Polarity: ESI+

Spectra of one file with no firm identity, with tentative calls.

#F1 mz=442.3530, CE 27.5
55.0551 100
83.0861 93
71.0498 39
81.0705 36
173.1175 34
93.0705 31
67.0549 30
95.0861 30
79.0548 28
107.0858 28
Ion formula probably C25H48NO5+.
Peak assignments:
  173.1175 = C9H17O3+
  107.0858 = C8H11+
  95.0861 = C7H11+
  93.0705 = C7H9+
  83.0861 = C6H11+
  81.0705 = C6H9+
  79.0548 = C6H7+
  71.0498 = C4H7O+
  67.0549 = C5H7+
  55.0551 = C4H7+

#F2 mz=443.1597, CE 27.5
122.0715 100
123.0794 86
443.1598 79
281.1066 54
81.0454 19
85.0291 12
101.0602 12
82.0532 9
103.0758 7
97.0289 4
Ion formula probably C18H27N4O7S+.
Peak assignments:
  443.1598 = C18H27N4O7S+ (precursor)
  281.1066 = C12H17N4O2S+
  123.0794 = C6H9N3+•
  122.0715 = C6H8N3+
  103.0758 = C5H11O2+
  101.0602 = C5H9O2+
  97.0289 = C5H5O2+
  85.0291 = C4H5O2+
  81.0454 = C4H5N2+
Chance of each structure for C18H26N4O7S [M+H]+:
  0.17 Cc1ncc(Cn2c(C)c(CCOC3OC(CO)C(O)C(O)C3O)sc2=O)c(N)n1 (in silico)
  0.83 none of these

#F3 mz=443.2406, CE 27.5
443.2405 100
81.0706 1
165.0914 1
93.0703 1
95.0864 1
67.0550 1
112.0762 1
Ion formula probably C24H36NaO6+.
Peak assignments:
  443.2405 = C24H36NaO6+ (precursor)
  165.0914 = C10H13O2+
  95.0864 = C7H11+
  93.0703 = C7H9+
  81.0706 = C6H9+
  67.0550 = C5H7+

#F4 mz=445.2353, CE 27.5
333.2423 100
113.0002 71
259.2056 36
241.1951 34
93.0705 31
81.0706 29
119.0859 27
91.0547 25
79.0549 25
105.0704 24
Likely formula C22H37O7P ([M+H]+, ion C22H38O7P+).
Peak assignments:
  333.2423 = C21H33O3+
  259.2056 = C18H27O+
  241.1951 = C18H25+
  119.0859 = C9H11+
  113.0002 = CH6O4P+
  105.0704 = C8H9+
  93.0705 = C7H9+
  91.0547 = C7H7+
  81.0706 = C6H9+
  79.0549 = C6H7+
Chance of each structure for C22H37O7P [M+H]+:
  0.08 CCC=CCC=CCC=CCC=CCCCCC(=O)OCC(O)COP(=O)(O)OC (in silico)
  0.03 CCC=CCC=CCC=CCC=CCCCCC(=O)OC(CO)COP(=O)(O)OC (in silico)
  0.89 none of these

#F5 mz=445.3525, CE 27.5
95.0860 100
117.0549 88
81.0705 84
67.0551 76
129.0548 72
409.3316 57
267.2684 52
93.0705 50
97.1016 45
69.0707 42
Likely formula C25H48O6 ([M+H]+, ion C25H49O6+).
Peak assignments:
  409.3316 = C25H45O4+ loss of 2 H2O
  267.2684 = C18H35O+
  129.0548 = C6H9O3+
  117.0549 = C5H9O3+
  97.1016 = C7H13+
  95.0860 = C7H11+
  93.0705 = C7H9+
  81.0705 = C6H9+
  69.0707 = C5H9+
  67.0551 = C5H7+

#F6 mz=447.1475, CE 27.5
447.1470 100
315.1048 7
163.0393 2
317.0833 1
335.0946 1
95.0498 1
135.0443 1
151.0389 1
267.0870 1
Ion formula probably C17H28NaO12+.
Peak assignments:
  447.1470 = C17H28NaO12+ (precursor)
  335.0946 = C11H20NaO10+
  315.1048 = C12H20NaO8+
  163.0393 = C9H7O3+
  151.0389 = C8H7O3+
  135.0443 = C8H7O2+
  95.0498 = C6H7O+

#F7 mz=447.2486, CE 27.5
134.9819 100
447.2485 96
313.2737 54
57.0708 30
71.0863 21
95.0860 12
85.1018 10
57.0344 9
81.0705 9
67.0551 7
Tentatively CCCCCCCCCCCCCCCC(=O)OCC(O)COP(=O)(O)OC or a related isomer (C20H41O7P, [M+Na]+). Class: Glycerophospholipids.
Peak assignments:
  447.2485 = C20H41NaO7P+ (precursor)
  313.2737 = C19H37O3+
  134.9819 = CH5NaO4P+
  95.0860 = C7H11+
  85.1018 = C6H13+
  81.0705 = C6H9+
  71.0863 = C5H11+
  67.0551 = C5H7+
  57.0708 = C4H9+
  57.0344 = C3H5O+
Chance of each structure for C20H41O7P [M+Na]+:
  0.51 CCCCCCCCCCCCCCCC(=O)OCC(O)COP(=O)(O)OC
  0.05 CCCCCCCCCCCCCCCC(=O)OC(CO)COP(=O)(O)OC (in silico)
  0.44 none of these

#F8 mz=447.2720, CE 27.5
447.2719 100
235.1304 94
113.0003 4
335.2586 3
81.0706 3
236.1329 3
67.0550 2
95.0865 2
Ion formula probably C24H40NaO6+.
Peak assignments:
  447.2719 = C24H40NaO6+ (precursor)
  235.1304 = C12H20NaO3+
